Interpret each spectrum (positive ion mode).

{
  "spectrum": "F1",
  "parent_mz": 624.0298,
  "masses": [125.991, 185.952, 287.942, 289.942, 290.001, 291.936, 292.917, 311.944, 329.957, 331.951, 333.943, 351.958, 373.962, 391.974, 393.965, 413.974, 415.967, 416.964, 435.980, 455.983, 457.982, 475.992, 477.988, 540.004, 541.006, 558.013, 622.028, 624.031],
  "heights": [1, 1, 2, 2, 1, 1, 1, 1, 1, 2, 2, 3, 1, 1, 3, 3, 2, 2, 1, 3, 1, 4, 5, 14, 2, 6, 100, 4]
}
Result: Reads as inorganic or metal-containing ion. Retention 1.8 min.

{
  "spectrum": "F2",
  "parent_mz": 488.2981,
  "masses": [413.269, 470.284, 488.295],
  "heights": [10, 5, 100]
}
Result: [M+Na]+ of C26H43NO6: glycocholic acid, CC(CCC(=O)NCC(=O)O)C1CCC2C3C(O)CC4CC(O)CCC4(C)C3CC(O)C12C, or an isomer much like it. Retention 4.1 min.
Assigned peaks: 470.284 = C26H41NNaO5+ loss of H2O; 488.295 = precursor
Chance of each structure for C26H43NO6 [M+Na]+: glycocholic acid, CC(CCC(=O)NCC(=O)O)C1CCC2C3C(O)CC4CC(O)CCC4(C)C3CC(O)C12C: 0.36; glycohyocholic acid, CC(CCC(=O)NCC(=O)O)C1CCC2C3C(O)C(O)C4CC(O)CCC4(C)C3CCC12C: 0.08; CC(CCC(=O)NCC(=O)O)C1CCC2C3CC(O)C4CC(O)CCC4(C)C3CC(O)C12C: 0.07; CC(CCC(=O)NCC(=O)O)C1CCC2C3(O)CCC4CC(O)CCC4(C)C3CC(O)C12C: 0.05; not listed: 0.44

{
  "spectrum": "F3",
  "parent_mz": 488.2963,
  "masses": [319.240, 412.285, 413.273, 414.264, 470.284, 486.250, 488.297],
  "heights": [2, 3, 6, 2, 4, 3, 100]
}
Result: [M+Na]+ of C26H43NO6; best candidate, uncertain: glycocholic acid, CC(CCC(=O)NCC(=O)O)C1CCC2C3C(O)CC4CC(O)CCC4(C)C3CC(O)C12C. Retention 4.2 min.
Assigned peaks: 470.284 = C26H41NNaO5+ loss of H2O; 488.297 = precursor
Chance of each structure for C26H43NO6 [M+Na]+: glycocholic acid, CC(CCC(=O)NCC(=O)O)C1CCC2C3C(O)CC4CC(O)CCC4(C)C3CC(O)C12C: 0.55; CC(CCC(=O)NCC(=O)O)C1CCC2C3CC(O)C4CC(O)CCC4(C)C3CC(O)C12C: 0.04; not listed: 0.41

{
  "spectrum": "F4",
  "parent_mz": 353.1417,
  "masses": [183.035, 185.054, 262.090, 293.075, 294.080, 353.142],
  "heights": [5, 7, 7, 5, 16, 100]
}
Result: Tentative composition C20H22N2O2P+. Retention 4.3 min.
Assigned peaks: 293.075 = C18H14O2P+ loss of C2H8N2; 353.142 = precursor

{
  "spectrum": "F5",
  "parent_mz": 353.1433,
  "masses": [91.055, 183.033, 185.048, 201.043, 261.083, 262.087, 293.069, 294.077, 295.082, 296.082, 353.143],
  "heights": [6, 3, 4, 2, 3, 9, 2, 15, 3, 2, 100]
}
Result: Ion formula C25H22P+; adduct and structure open. Retention 4.3 min.

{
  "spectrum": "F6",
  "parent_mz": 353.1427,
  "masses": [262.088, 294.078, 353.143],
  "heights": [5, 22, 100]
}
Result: Ion formula C25H22P+; adduct and structure open. A better scan would help confirm this. Retention 4.4 min.

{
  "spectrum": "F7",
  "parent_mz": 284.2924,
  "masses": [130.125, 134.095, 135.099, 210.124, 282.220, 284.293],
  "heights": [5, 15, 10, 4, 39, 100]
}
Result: Tentative composition C18H38NO+. Retention 7.6 min.

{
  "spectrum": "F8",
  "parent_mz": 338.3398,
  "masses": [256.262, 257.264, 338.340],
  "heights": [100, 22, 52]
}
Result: Likely N-cyclohexylhexadecanamide, CCCCCCCCCCCCCCCC(=O)NC1CCCCC1 or a close isomer (C22H43NO, [M+H]+). Likely class: Fatty Acyls. Retention 8.4 min.
Assigned peaks: 256.262 = C16H34NO+ loss of C6H10; 338.340 = precursor
Chance of each structure for C22H43NO [M+H]+: N-cyclohexylhexadecanamide, CCCCCCCCCCCCCCCC(=O)NC1CCCCC1: 0.75; not listed: 0.25

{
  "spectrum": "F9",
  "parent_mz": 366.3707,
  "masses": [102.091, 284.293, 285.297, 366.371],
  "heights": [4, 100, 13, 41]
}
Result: Likely N-cyclohexyloctadecanamide, CCCCCCCCCCCCCCCCCC(=O)NC1CCCCC1 or a close isomer (C24H47NO, [M+H]+). Retention 8.9 min.
Assigned peaks: 102.091 = C5H12NO+; 284.293 = C18H38NO+ loss of C6H10; 366.371 = precursor
Chance of each structure for C24H47NO [M+H]+: N-cyclohexyloctadecanamide, CCCCCCCCCCCCCCCCCC(=O)NC1CCCCC1: 0.78; not listed: 0.22

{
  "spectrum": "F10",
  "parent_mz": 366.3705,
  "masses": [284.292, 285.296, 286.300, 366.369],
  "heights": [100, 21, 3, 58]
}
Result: Tentatively N-cyclohexyloctadecanamide, CCCCCCCCCCCCCCCCCC(=O)NC1CCCCC1 or a related isomer (C24H47NO, [M+H]+). Retention 9.0 min.
Assigned peaks: 284.292 = C18H38NO+ loss of C6H10; 366.369 = precursor
Chance of each structure for C24H47NO [M+H]+: N-cyclohexyloctadecanamide, CCCCCCCCCCCCCCCCCC(=O)NC1CCCCC1: 0.66; not listed: 0.34

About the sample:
Listed for the study as a whole: Blanks, Standards, Soil
Material: soil
Dataset: 3D Nightshades Soils, Blanks, Standards
Tags: Plants, Soil, Untargeted Metabolomics, Metabolomics
MassIVE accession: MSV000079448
